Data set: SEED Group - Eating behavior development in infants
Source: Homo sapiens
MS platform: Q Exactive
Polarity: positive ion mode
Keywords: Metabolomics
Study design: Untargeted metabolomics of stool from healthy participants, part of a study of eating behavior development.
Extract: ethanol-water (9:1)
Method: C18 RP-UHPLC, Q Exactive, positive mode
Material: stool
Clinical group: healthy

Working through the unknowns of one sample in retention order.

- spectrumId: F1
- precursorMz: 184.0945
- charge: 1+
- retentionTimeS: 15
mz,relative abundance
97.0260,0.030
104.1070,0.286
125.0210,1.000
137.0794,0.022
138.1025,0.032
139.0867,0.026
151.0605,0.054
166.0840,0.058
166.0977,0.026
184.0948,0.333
Mass differences fit C3H9N to 125.0210. Ion formula C7H15NNaO3+; adduct and structure open.
Chance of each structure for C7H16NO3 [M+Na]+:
  Carnitine, C[N+](C)(C)CC(O)CC(=O)O 0.43
  something else 0.57

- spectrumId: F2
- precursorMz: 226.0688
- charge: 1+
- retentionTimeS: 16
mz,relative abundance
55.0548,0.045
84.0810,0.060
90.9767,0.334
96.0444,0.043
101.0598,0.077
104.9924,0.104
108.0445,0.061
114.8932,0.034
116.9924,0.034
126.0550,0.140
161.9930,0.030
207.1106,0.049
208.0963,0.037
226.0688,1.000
Tentative composition C8H13NNaO5+. This scan alone may not settle the call.

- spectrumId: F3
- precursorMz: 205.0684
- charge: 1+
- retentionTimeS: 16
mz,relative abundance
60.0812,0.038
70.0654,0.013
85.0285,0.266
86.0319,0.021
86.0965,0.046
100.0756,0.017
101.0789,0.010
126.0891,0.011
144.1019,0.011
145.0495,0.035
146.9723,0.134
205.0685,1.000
Formula: undetermined. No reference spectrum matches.
